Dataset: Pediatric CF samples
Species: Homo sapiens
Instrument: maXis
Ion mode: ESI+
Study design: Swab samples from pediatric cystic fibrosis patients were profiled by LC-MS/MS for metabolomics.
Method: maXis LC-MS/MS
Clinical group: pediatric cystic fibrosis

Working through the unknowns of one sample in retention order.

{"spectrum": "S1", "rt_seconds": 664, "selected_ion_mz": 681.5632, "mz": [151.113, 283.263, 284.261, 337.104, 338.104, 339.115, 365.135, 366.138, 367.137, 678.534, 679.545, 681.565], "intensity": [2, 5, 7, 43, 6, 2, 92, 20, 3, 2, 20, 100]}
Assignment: Tentative composition C41H77O7+. Another ion of the same compound would help confirm this.

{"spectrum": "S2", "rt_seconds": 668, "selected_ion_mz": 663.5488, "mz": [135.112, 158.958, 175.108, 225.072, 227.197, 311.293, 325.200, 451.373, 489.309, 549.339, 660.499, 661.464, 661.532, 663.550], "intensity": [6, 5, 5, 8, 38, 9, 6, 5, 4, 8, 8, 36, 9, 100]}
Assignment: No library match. No formula scored well. By mass alone: 135.112 C5H15N2O2+.

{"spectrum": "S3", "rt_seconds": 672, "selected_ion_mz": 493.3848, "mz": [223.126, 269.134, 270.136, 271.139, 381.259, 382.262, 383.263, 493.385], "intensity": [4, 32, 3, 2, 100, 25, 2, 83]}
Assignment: Likely formula C28H54O5 ([M+Na]+, ion C28H54NaO5+). Confidence 0.84.
Assigned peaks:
m/z 269.134 C12H22NaO5+
m/z 381.259 C20H38NaO5+
m/z 493.385 C28H54NaO5+ precursor
Ranked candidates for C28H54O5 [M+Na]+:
2-ethylhexyl 6-[6-(2-ethylhexoxy)-6-oxohexoxy]hexanoate, CCCCC(CC)COC(=O)CCCCCOCCCCCC(=O)OCC(CC)CCCC 0.21
CCCCC(CC)COC(=O)CC(OCC(CC)CCCC)C(=O)OCC(CC)CCCC (in silico) 0.03
something else 0.76

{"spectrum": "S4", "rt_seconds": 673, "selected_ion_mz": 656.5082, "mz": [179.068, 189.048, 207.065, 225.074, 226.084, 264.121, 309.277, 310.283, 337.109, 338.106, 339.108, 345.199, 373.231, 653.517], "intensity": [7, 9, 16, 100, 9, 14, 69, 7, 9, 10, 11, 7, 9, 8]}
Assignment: Tentative composition C37H70NO8+. This spectrum alone may not be enough to confirm it.

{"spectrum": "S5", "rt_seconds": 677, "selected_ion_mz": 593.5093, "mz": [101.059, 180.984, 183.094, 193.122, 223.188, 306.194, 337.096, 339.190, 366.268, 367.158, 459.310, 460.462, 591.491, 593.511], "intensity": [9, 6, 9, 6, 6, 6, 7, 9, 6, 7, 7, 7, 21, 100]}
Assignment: Tentative composition C35H70NaO5+. Another ion of the same compound would help confirm this.

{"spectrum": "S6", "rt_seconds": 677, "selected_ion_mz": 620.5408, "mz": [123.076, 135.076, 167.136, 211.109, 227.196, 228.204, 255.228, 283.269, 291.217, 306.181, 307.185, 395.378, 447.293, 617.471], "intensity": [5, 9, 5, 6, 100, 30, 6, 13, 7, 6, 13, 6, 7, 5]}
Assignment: Tentative composition C35H74NO7+. This scan alone may not settle the call. Much of the strong signal is not assigned to this ion.

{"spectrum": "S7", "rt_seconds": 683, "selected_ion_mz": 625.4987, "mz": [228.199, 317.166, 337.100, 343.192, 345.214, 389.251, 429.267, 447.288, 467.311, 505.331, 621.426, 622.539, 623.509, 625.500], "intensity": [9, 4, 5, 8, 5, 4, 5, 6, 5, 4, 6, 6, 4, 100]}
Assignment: Tentative composition C35H70NaO7+. Another ion of the same compound would help confirm this.

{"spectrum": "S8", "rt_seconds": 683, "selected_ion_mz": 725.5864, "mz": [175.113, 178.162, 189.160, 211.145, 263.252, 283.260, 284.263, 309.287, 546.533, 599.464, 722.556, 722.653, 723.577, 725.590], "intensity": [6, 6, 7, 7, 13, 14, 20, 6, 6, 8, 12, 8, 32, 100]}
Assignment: Tentative composition C41H82NaO8+. Another ion of the same compound would help confirm this.

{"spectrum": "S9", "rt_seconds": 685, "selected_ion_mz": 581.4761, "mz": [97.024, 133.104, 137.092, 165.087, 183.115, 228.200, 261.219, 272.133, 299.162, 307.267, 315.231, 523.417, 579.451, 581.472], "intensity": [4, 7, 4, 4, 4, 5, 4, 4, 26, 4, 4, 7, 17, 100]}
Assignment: Tentative composition C33H66NaO6+. Another ion of the same compound would help confirm this.

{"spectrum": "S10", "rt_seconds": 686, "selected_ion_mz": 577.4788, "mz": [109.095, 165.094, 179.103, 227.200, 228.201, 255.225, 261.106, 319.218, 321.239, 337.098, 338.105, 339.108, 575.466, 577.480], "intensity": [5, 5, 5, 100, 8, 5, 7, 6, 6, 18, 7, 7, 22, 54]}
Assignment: Tentative composition C36H65O5+. This scan alone may not settle the call. Confidence 0.70.
Assigned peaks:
m/z 227.200 C14H27O2+
m/z 577.480 C36H65O5+ precursor

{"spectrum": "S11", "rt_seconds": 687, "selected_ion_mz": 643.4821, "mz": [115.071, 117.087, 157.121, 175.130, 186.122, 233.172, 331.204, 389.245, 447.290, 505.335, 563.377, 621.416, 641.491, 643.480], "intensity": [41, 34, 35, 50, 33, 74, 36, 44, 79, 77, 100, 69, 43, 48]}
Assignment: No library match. No formula scored well.

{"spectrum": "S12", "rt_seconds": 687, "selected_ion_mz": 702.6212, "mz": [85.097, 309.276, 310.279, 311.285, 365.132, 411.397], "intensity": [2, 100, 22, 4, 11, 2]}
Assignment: Tentative composition C41H84NO7+. Confidence 0.55.
Assigned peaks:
m/z 309.276 C20H37O2+

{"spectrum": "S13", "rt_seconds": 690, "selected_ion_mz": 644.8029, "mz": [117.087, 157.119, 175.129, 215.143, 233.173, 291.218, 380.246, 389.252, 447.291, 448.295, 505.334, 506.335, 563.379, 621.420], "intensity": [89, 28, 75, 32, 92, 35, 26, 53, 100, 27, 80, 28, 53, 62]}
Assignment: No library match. No formula scored well.

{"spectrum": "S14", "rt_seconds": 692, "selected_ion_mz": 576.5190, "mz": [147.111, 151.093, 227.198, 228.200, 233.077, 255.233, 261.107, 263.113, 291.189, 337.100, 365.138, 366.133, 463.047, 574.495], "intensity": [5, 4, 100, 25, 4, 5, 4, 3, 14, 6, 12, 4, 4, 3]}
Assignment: The ion is C33H70NO6+. This scan alone may not settle the call. Much of the strong signal is not assigned to this ion.

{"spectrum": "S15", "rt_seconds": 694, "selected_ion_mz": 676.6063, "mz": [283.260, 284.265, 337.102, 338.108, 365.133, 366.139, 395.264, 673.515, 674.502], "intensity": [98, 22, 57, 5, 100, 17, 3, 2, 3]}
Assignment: Tentative composition C39H82NO7+.
